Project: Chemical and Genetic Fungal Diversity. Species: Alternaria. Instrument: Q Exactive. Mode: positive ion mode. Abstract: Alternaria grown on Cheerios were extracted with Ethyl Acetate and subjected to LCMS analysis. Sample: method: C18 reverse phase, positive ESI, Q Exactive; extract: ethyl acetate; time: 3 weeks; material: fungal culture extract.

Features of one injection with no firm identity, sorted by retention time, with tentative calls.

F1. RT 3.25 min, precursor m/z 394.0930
strong (>30%): 299.0349 [C13H13Cl2N2O2+ (C2H9NO3 lost)]
medium (5-30%): 130.0653 [C9H8N+] 178.0419 [C10H9ClN+] 257.0245 [C11H11Cl2N2O+] 263.0584 [C13H12ClN2O2+] 300.0382
weak (<5%): 106.0653 148.0756 [C9H10NO+] 172.0757 202.1086 220.0527 221.0477 258.0063 262.1297 281.0241 359.0555
Call: Ion C15H22Cl2N3O5+, likely [M+NH4]+ of C15H18Cl2N2O5; structure open. Confidence 0.82.
Chance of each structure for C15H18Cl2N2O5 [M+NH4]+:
- CC(=O)Nc1ccc(C(O)C(COC(C)=O)NC(=O)C(Cl)Cl)cc1 (in silico), p=0.20
- none of these, p=0.80

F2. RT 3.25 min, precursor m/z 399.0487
strong (>30%): 339.0273 [C13H14Cl2N2NaO3+ (C2H4O2 lost)] 399.0484 [precursor]
weak (<5%): 151.0726 263.0583 299.0992 [C14H16N2NaO4+ (CH2Cl2O lost)] 303.0291 [C12H13Cl2N2O3+ (C3H5NaO2 lost)] 305.1718 335.1830 340.0306 367.2090
Call: Ion C15H18Cl2N2NaO5+, likely [M+Na]+ of C15H18Cl2N2O5; structure open. Another ion of the same compound would help confirm this. Confidence 0.75.

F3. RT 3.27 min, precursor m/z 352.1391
strong (>30%): 120.0808 188.0707 [C11H10NO2+] 205.0973
medium (5-30%): 139.0728 153.0883 165.0889 175.0867 241.0861 [C15H13O3+] 299.0944 317.1029 [C17H17O6+ (H2O + NH3 lost)]
weak (<5%): 121.0842 146.0598 151.0728 183.1002 189.0737 195.0993 209.0599 317.0766
Call: Tentative composition C17H22NO7+. Confidence 0.61.

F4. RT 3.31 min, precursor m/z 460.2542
strong (>30%): 102.0915 [C5H12NO+] 460.2541 [precursor]
medium (5-30%): 62.0603 [C2H8NO+] 81.0700 [C6H9+] 123.1169 [C9H15+]
weak (<5%): 84.0808 103.0948 128.1070 [C7H14NO+] 145.0497 159.0653 [C7H11O4+] 184.1698
Call: Tentative composition C22H38NO9+. This scan alone may not settle the call. Confidence 0.77.

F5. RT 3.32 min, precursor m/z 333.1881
strong (>30%): 163.0727 [C6H7N6+] 165.0889 [C6H9N6+] 195.0990 225.1095
medium (5-30%): 123.0441 [C7H7O2+] 177.0884 [C7H9N6+] 207.0988 239.1252 [C9H15N6O2+ (C3H10O3 lost)] 270.0426 288.0528 293.0585
weak (<5%): 164.0773 183.1017 241.1410 257.0696 271.1513 [C10H19N6O3+ (C2H6O2 lost)] 301.1621 302.1277
Call: [M+H]+ of C12H24N6O5; a weak lead is COCNc1nc(N(CO)COC)nc(N(COC)COC)n1 or something close to it. Confidence 0.51.
Chance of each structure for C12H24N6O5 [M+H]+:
- COCN(COC)c1nc(NCO)nc(N(COC)COC)n1, p=0.30
- COCNc1nc(N(CO)COC)nc(N(COC)COC)n1, p=0.14
- COCN(C)c1nc(N(CO)COC)nc(N(CO)COC)n1, p=0.03
- none of these, p=0.53

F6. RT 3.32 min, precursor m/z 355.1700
strong (>30%): 293.1334 [C10H18N6NaO3+ (C2H6O2 lost)]
medium (5-30%): 217.0810 249.1071 [C8H14N6NaO2+] 263.1228 [C9H16N6NaO2+ (C3H8O3 lost)] 294.1362 325.1595 [C11H22N6NaO4+ (CH2O lost)] 355.1690 [precursor]
weak (<5%): 185.0546 261.1072
Call: Tentative composition C12H24N6NaO5+. Confidence 0.67.
Chance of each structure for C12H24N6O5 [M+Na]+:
- COCN(COC)c1nc(NCO)nc(N(COC)COC)n1, p=0.20
- COCNc1nc(N(CO)COC)nc(N(COC)COC)n1, p=0.15
- none of these, p=0.65

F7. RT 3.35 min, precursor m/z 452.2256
strong (>30%): 84.0808 [C5H10N+] 166.1591 [C11H20N+] 298.2012 [C16H28NO4+] 452.2256 [precursor]
medium (5-30%): 123.1169 [C9H15+] 299.2046
weak (<5%): 110.0965 [C7H12N+] 167.1626 320.1830
Call: [M+Na]+ of C21H35NO8; best candidate, uncertain: COC(=O)CCC(=O)OCCN1C(C)(C)CC(OC(=O)CCC(=O)OC)CC1(C)C. Confidence 0.52.
Chance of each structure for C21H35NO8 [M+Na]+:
- COC(=O)CCC(=O)OCCN1C(C)(C)CC(OC(=O)CCC(=O)OC)CC1(C)C, p=0.52
- none of these, p=0.48

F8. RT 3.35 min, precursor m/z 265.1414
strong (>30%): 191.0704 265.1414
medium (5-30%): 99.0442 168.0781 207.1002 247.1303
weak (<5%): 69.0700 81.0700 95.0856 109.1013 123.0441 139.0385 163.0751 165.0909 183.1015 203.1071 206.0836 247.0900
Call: Mass differences fit H2O to 247.1303. Small ions: 99.0442 C5H7O2+.

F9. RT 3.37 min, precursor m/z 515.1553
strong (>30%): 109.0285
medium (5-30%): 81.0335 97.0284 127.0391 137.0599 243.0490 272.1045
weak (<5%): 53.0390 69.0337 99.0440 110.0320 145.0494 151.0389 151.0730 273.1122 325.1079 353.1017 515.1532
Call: Small ions: 137.0599 C8H9O2+, 127.0391 C6H7O3+, 109.0285 C6H5O2+, 97.0284 C5H5O2+, 81.0335 C5H5O+.

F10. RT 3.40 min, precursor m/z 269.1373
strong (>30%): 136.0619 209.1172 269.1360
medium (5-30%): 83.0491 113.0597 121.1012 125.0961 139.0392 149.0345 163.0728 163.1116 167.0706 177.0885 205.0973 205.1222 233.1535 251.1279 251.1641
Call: Mass differences fit H2O to 251.1279, C2H4O2 to 209.1172, CH2O2 + H2O to 205.1222. Small ions: 167.0706 C9H11O3+, 163.1116 C11H15O+, 139.0392 C7H7O3+, 136.0619 C5H6N5+, 125.0961 C8H13O+, 121.1012 C9H13+, 113.0597 C6H9O2+, 83.0491 C5H7O+.

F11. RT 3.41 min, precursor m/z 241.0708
strong (>30%): 195.0654 [C10H11O4+ (CH2O2 lost)] 199.1160
medium (5-30%): 150.0914 168.1018 196.0688 198.1126 200.1180 223.0607 [C11H11O5+ (H2O lost)]
weak (<5%): 139.0754 153.0910 154.0947 163.0750 167.0707 177.1271 181.0859 182.0897 194.1174 222.1119
Call: Ion C11H13O6+, likely [M+H]+ of C11H12O6; structure open. Confidence 0.79.

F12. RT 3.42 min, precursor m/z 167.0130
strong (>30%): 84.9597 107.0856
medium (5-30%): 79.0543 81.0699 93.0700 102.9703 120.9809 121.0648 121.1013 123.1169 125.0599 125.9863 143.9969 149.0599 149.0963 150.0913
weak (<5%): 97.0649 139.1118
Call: Reads as calcium adduct ion (CaC5H7N2O2+). Confidence 0.54.

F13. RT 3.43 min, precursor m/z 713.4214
strong (>30%): 216.1231 [C10H18NO4+] 713.4213 [precursor]
medium (5-30%): 81.0700 [C6H9+] 84.0808 [C5H10N+] 102.0914 [C5H12NO+] 115.0390 [C5H7O3+] 123.1169 [C9H15+] 159.0653 [C7H11O4+] 166.1591 [C11H20N+] 202.1075 [C9H16NO4+] 217.1265 242.1387 [C12H20NO4+] 285.1810 [C14H25N2O4+] 298.2013 [C16H28NO4+] 499.3018 [C25H43N2O8+]
weak (<5%): 99.0441 110.0965 299.2046
Call: Tentative composition C36H61N2O12+. Confidence 0.67.

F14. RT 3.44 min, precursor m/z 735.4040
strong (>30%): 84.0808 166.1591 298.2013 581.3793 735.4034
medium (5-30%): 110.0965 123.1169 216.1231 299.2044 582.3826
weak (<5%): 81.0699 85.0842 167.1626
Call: Small ions: 166.1591 C11H20N+, 123.1169 C9H15+, 110.0965 C7H12N+, 84.0808 C5H10N+.

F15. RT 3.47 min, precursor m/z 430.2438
strong (>30%): 216.1231 [C10H18NO4+] 430.2435 [precursor]
medium (5-30%): 81.0699 [C6H9+] 84.0808 [C5H10N+ tetrahydropyridinium (piperidine type)] 102.0914 [C5H12NO+] 115.0390 [C5H7O3+ from *C(=O)CCC(=O)OC] 123.1169 [C9H15+] 159.0652 [C7H11O4+ from *CCOC(=O)CCC(=O)OC] 217.1266
weak (<5%): 99.0441 176.0917 [C7H14NO4+] 214.1074 242.1386 [C12H20NO4+] 412.2849
Call: [M+H]+ of C21H35NO8, probably COC(=O)CCC(=O)OCCN1C(C)(C)CC(OC(=O)CCC(=O)OC)CC1(C)C. Class: Carboxylic acids and derivatives. Confidence 0.78.
Chance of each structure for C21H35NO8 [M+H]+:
- COC(=O)CCC(=O)OCCN1C(C)(C)CC(OC(=O)CCC(=O)OC)CC1(C)C, p=0.78
- none of these, p=0.22

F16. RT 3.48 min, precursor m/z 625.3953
strong (>30%): 431.2329 449.2434 [C27H33N2O4+] 625.3952 [precursor]
medium (5-30%): 100.1121 [C6H14N+] 391.2015 [C24H27N2O3+] 432.2362 450.2468 462.2750 [C28H36N3O3+] 467.2538 [C27H35N2O5+] 576.3428 [C34H46N3O5+ (CH7NO lost)] 594.3535 [C34H48N3O6+ (CH5N lost)] 595.3564 607.3848 [C35H51N4O5+ (H2O lost)]
weak (<5%): 146.1175 [C7H16NO2+] 176.1436 [C12H18N+] 266.1170 [C17H16NO2+] 468.2579 577.3471
Call: Ion C35H53N4O6+, likely [M+H]+ of C35H52N4O6; structure open. Class: Carboxylic acids and derivatives. Confidence 0.83.
Chance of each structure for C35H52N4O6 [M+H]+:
- Citrinadin A, CNC12CN3C(C)CC(OC(=O)C(C(C)C)N(C)C)CC3CC1(O)C(C)(C)C1(C2)C(=O)Nc2c(C(=O)C3OC3(C)C)cccc21, p=0.43
- CCC(C)C(NC)C(=O)OC1CC(C)N2CC3(NC)CC4(C(=O)Nc5c(C(=O)C6OC6(C)C)cccc54)C(C)(C)C3(O)CC2C1 (in silico), p=0.03
- none of these, p=0.54

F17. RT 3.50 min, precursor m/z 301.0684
strong (>30%): 163.0727 257.0785 [C13H14NaO4+ (CO2 lost)] 283.0577 [C14H12NaO5+ (H2O lost)] 301.0683 [precursor]
medium (5-30%): 151.0728 165.0884 177.0885 195.0992 217.0859 [C13H13O3+ (CHNaO3 lost)] 225.1096 239.1249 243.0650 [C14H11O4+ (H3NaO2 lost)] 258.0817 260.0897 261.0757 [C14H13O5+ (HNaO lost)]
weak (<5%): 207.0992 255.1129 284.0612
Call: Ion C14H14NaO6+, likely [M+Na]+ of C14H14O6; structure open. Confidence 0.86.

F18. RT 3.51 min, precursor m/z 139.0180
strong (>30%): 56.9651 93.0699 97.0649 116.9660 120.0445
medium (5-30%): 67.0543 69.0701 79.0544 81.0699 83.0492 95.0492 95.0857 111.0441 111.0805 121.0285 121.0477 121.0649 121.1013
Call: Unknown.

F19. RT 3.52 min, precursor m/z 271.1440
strong (>30%): 271.1442 [precursor]
medium (5-30%): 165.0885 214.0737 [C12H10N2O2+•] 231.0767
weak (<5%): 72.0809 [C4H10N+] 81.0700 [C6H9+] 88.0757 [C4H10NO+] 95.0856 [C7H11+] 109.1013 [C8H13+] 110.0601 [C6H8NO+] 123.0805 [C8H11O+] 158.1175 163.0391 163.0726 185.0712 [C11H9N2O+ (C5H10O lost)] 195.0991 209.1147 215.0806 [C12H11N2O2+ from *C1N=C(O)c2c1n(C)c1ccccc1c2=O]
Call: [M+H]+ of C16H18N2O2, probably Quinolactacin A, CCC(C)C1N=C(O)c2c1n(C)c1ccccc1c2=O. This scan alone may not settle the call. Confidence 0.74.
Chance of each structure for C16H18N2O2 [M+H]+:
- Quinolactacin A, CCC(C)C1N=C(O)c2c1n(C)c1ccccc1c2=O, p=0.74
- Quinocitrinine B, CCC(C)C1NC(=O)c2cc3ccc(=O)cc-3n(C)c21, p=0.07
- none of these, p=0.19

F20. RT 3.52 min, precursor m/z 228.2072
strong (>30%): 72.0808 [C4H10N+] 156.1384 [C9H18NO+ (C3H8N2 lost)] 183.1494 [C10H19N2O+ (C2H7N lost)]
medium (5-30%): 57.0701 [C4H9+] 67.0544 [C5H7+] 95.0856 [C7H11+] 109.1012 [C8H13+] 113.9638 128.9508 163.9404 173.1176 181.9507 186.9566 209.1174 210.1206
weak (<5%): 81.0700 [C6H9+] 167.0704 211.1328
Call: Ion formula C12H26N3O+; adduct and structure open. This scan alone may not settle the call. Confidence 0.94.

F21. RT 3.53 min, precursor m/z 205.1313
strong (>30%): 178.1203 [C9H17NNaO+ (HCN lost)] 205.1315 [precursor]
medium (5-30%): 145.0652 177.0910 187.0753 188.0343
weak (<5%): 95.0868 105.0700 [C8H9+] 113.9638 119.0857 [C9H11+ (CH7N2NaO lost)] 141.9789 145.1011 159.0807 159.1166 163.0752 164.1071 [C10H14NO+ (H4NNa lost)] 165.0907 179.1238
Call: Tentative composition C10H18N2NaO+. This scan alone may not settle the call. Confidence 0.83.

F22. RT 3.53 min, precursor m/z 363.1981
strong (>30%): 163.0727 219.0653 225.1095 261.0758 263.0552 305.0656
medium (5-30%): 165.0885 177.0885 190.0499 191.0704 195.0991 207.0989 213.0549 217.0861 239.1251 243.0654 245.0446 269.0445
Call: Ion formula C13H27N6O6+; adduct and structure open. This scan alone may not settle the call.

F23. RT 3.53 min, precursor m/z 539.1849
strong (>30%): 166.0475 [C6H9NNaO3+] 396.1266 [C16H23NNaO9+] 539.1851 [precursor]
medium (5-30%): 70.0653 [C4H8N+] 111.0441 [C6H7O2+] 126.0551 [C6H8NO2+] 249.1073 [C9H17N2O6+] 250.1105 [C16H14N2O+•] 253.0687 [C10H14NaO6+] 301.1070 [C17H17O5+] 336.1056 [C14H19NNaO7+] 479.1682
weak (<5%): 98.0602 [C5H8NO+] 208.0580 [C8H11NNaO4+] 276.0852 [C12H15NNaO5+] 283.0967 [C17H15O4+] 397.1299 476.2281
Call: Tentative composition C22H32N2NaO12+. Confidence 0.69.
Chance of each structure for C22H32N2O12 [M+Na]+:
- CC(=O)OC(COC(=O)CN1CCCC1=O)C(O)C(O)C(COC(=O)CN1CCCC1=O)OC(C)=O (in silico), p=0.04
- CC(=O)OCC(OC(=O)CN1CCCC1=O)C(O)C(O)C(COC(C)=O)OC(=O)CN1CCCC1=O (in silico), p=0.04
- CC(=O)OCC(OC(=O)C1CCCN1C=O)C(O)C(O)C(COC(C)=O)OC(=O)C1CCCN1C=O (in silico), p=0.03
- none of these, p=0.89

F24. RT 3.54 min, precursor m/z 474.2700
strong (>30%): 159.0652 [C7H11O4+] 216.1231 [C10H18NO4+] 474.2697 [precursor]
medium (5-30%): 81.0700 [C6H9+] 84.0808 [C5H10N+] 99.0442 [C5H7O2+] 102.0915 [C5H12NO+] 115.0391 [C5H7O3+] 116.1070 [C6H14NO+] 123.1168 [C9H15+] 176.0918 [C7H14NO4+] 217.1266
weak (<5%): 151.0728 160.0687 457.2563
Call: Tentative composition C23H40NO9+. This scan alone may not settle the call. Confidence 0.79.

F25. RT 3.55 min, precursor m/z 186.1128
strong (>30%): 57.0702 [C4H9+] 81.0699 [C6H9+] 85.0285 [C4H5O2+] 102.0550 [C4H8NO2+ (C5H8O lost)] 102.0914 [C5H12NO+ (C4H4O2 lost)] 121.1012
medium (5-30%): 67.0544 [C5H7+] 72.0809 [C4H10N+] 73.0842 85.0648 [C5H9O+] 93.0699 [C7H9+ (C2H7NO3 lost)] 123.0805 [C8H11O+ (CH5NO2 lost)] 123.1169 145.0284 145.0650 159.0805 167.1070 186.1100
Call: Ion C9H16NO3+, likely [M+H]+ of C9H15NO3; structure open. Confidence 0.81.
Chance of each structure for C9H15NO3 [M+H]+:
- CC(=O)CC(=O)NC(=O)CC(C)C (in silico), p=0.07
- 2-methyl-N-(3-oxobutanoyl)butanamide, CCC(C)C(=O)NC(=O)CC(C)=O, p=0.06
- N-(3-oxobutanoyl)pentanamide, CCCCC(=O)NC(=O)CC(C)=O, p=0.04
- none of these, p=0.83
